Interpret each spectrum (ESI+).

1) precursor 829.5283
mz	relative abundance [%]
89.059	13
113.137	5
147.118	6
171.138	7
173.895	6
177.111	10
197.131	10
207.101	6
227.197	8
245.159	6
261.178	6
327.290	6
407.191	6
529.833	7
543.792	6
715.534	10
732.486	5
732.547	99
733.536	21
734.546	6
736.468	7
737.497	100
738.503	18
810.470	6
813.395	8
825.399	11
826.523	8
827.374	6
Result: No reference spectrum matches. No confident formula. Fragments with one fitting formula: 171.138 C10H19O2+, 89.059 C4H9O2+. Retention time: 362 s.

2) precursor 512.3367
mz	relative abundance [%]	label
87.044	3	C4H7O2+
89.059	6
107.083	3
121.065	3	C8H9O+
121.104	5
123.117	3	C9H15+
133.083	6
135.117	3	C10H15+
136.039	4	C7H6NO2+
149.130	8
154.052	4
159.116	4	C12H15+
163.150	5
177.127	5	C12H17O+
187.147	4	C14H19+
189.164	3	C14H21+
205.156	3
236.089	5
257.149	3
323.275	4
330.172	3
341.282	10	C24H37O+
342.290	4	C24H38O+•
372.210	3
494.326	31	C31H44NO4+ (H2O lost)
495.329	7
509.278	4
512.336	100	C31H46NO5+ precursor
Result: Ion formula probably C31H46NO5+. Estimated probability 0.69. Retention time: 369 s.

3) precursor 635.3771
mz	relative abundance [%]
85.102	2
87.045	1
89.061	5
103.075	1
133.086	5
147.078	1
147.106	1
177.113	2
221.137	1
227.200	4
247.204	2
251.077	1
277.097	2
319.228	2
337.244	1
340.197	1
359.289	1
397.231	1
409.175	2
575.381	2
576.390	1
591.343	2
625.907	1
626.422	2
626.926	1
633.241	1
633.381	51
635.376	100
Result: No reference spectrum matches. No confident formula. Fragments with one fitting formula: 133.086 C6H13O3+, 89.061 C4H9O2+. Retention time: 377 s.

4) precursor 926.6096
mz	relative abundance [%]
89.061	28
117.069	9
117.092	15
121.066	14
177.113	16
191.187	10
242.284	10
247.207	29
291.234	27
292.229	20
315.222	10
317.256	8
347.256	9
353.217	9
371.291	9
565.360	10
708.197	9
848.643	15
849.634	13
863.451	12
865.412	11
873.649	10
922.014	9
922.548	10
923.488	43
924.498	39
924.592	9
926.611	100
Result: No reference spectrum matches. No confident formula. Fragments with one fitting formula: 117.092 C6H13O2+. Retention time: 401 s.

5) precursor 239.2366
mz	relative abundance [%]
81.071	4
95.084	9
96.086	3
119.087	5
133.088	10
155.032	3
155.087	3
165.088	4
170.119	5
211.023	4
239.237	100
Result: Ion formula probably C16H31O+. May be an in-source fragment. Retention time: 402 s.

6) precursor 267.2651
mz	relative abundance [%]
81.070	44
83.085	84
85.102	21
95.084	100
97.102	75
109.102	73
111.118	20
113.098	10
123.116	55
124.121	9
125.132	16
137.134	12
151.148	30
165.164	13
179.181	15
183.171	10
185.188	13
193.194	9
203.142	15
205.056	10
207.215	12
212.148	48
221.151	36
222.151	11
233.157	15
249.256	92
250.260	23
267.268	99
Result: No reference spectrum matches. No confident formula. Retention time: 427 s.

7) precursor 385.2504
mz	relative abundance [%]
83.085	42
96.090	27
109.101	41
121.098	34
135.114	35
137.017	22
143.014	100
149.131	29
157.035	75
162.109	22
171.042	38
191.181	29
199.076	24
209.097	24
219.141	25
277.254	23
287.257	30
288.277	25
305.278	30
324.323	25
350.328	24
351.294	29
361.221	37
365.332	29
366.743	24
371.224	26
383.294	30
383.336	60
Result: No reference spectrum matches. No confident formula. Fragments with one fitting formula: 149.131 C11H17+, 109.101 C8H13+, 83.085 C6H11+. Retention time: 437 s.

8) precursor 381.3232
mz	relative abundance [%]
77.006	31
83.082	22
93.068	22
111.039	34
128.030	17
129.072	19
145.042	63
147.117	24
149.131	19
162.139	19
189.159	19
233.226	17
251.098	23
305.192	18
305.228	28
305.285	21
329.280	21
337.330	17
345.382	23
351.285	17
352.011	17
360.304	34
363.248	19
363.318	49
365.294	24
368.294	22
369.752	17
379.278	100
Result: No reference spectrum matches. No confident formula. Fragments with one fitting formula: 149.131 C11H17+, 147.117 C11H15+. Retention time: 438 s.

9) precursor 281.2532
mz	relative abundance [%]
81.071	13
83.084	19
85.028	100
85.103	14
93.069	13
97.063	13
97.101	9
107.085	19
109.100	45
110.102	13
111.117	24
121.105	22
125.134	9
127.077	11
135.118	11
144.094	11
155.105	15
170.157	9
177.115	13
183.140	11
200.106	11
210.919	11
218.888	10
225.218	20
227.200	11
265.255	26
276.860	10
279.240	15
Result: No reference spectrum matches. No confident formula. Retention time: 440 s.

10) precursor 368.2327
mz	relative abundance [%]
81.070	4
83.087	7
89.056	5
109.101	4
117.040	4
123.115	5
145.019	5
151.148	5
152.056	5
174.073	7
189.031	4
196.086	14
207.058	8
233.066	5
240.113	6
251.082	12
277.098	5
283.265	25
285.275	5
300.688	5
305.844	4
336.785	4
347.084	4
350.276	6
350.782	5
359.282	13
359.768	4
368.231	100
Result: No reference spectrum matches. No confident formula. Fragments with one fitting formula: 151.148 C11H19+, 109.101 C8H13+, 81.070 C6H9+. Retention time: 450 s.

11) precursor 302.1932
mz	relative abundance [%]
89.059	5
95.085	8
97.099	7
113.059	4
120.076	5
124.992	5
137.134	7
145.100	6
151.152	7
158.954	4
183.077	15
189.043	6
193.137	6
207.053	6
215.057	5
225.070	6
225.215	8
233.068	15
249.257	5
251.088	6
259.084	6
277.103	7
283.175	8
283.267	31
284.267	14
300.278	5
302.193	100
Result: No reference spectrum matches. No confident formula. Fragments with one fitting formula: 145.100 C11H13+, 95.085 C7H11+, 89.059 C4H9O2+. Possible markers: 89.059 (polyethylene glycol unit). Retention time: 454 s.

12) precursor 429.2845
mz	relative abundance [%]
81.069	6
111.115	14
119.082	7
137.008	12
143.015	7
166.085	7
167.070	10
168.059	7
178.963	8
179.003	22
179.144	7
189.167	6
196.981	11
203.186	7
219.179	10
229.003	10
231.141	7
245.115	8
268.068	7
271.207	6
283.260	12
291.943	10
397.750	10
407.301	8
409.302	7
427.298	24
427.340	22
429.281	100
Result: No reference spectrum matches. No confident formula. Fragments with one fitting formula: 81.069 C6H9+. Retention time: 461 s.

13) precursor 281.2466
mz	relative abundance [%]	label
81.070	6	C6H9+
83.049	2	C5H7O+
83.086	2	C6H11+
84.906	1
85.029	37	C4H5O2+
85.102	5	C6H13+
86.033	3
93.068	3
95.086	4	C7H11+
97.065	2	C6H9O+
101.063	3
121.102	5	C9H13+
123.078	2
123.118	3	C9H15+
135.117	2	C10H15+
141.089	1
156.893	1
183.174	2	C12H23O+ (C6H10O lost)
189.145	1
195.215	2
205.193	3	C15H25+ (C3H8O2 lost)
206.202	2
223.211	4
225.220	5	C15H29O+ (C3H4O lost)
237.223	2
239.227	1
265.255	2
281.247	100	C18H33O2+ precursor
Result: Ion formula probably C18H33O2+. Estimated probability 0.69. Retention time: 462 s.

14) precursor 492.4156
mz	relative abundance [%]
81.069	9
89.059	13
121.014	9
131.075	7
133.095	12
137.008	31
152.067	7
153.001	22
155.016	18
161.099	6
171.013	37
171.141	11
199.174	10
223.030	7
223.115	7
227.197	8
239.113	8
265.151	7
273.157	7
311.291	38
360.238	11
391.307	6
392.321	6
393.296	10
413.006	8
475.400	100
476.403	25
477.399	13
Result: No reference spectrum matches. No confident formula. Fragments with one fitting formula: 89.059 C4H9O2+, 81.069 C6H9+. Retention time: 474 s.

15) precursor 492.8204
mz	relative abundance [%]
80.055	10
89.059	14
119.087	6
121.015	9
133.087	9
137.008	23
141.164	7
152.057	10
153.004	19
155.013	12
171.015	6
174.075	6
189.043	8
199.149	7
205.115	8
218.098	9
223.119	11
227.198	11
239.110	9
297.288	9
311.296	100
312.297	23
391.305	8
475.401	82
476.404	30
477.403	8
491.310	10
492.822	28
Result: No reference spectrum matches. No confident formula. Fragments with one fitting formula: 141.164 C10H21+, 89.059 C4H9O2+. Retention time: 476 s.

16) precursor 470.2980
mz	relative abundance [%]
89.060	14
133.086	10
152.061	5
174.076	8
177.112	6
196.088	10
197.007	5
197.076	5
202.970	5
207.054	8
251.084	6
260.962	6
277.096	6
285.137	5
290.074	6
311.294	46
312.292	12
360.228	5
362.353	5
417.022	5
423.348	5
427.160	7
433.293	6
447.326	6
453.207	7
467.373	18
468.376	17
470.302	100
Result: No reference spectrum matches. No confident formula. Fragments with one fitting formula: 133.086 C6H13O3+, 89.060 C4H9O2+. Possible markers: 133.086 (polyethylene glycol unit), 89.060 (polyethylene glycol unit). Retention time: 477 s.

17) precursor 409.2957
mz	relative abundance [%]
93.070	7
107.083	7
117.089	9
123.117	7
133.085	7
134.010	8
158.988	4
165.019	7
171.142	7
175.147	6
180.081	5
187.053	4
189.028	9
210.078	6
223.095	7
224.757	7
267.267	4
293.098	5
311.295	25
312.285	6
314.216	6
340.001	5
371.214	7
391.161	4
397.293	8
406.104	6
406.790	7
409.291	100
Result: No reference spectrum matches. No confident formula. Fragments with one fitting formula: 123.117 C9H15+, 93.070 C7H9+. Retention time: 481 s.

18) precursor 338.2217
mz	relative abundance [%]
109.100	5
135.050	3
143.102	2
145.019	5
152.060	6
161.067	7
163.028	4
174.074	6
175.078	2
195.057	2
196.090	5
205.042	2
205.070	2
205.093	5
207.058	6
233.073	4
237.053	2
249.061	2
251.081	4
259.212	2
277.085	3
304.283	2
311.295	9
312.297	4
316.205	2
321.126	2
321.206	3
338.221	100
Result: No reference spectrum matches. No confident formula. Fragments with one fitting formula: 109.100 C8H13+. Retention time: 486 s.

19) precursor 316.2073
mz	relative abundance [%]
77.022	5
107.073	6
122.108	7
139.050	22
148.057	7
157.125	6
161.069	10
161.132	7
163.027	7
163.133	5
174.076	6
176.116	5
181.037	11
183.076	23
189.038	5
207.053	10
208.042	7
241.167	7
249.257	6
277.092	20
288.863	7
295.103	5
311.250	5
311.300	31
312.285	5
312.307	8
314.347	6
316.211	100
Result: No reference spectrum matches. No confident formula. Fragments with one fitting formula: 161.132 C12H17+, 77.022 C2H5O3+. Retention time: 488 s.

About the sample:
Source: Homo sapiens
Mass spectrometer: maXis impact HD
Study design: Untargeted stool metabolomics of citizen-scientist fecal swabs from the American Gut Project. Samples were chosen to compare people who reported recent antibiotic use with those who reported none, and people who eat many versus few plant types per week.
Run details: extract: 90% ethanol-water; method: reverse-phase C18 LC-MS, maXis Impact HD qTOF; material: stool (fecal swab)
Title: American Gut Phase 1 - Metabolomics
MassIVE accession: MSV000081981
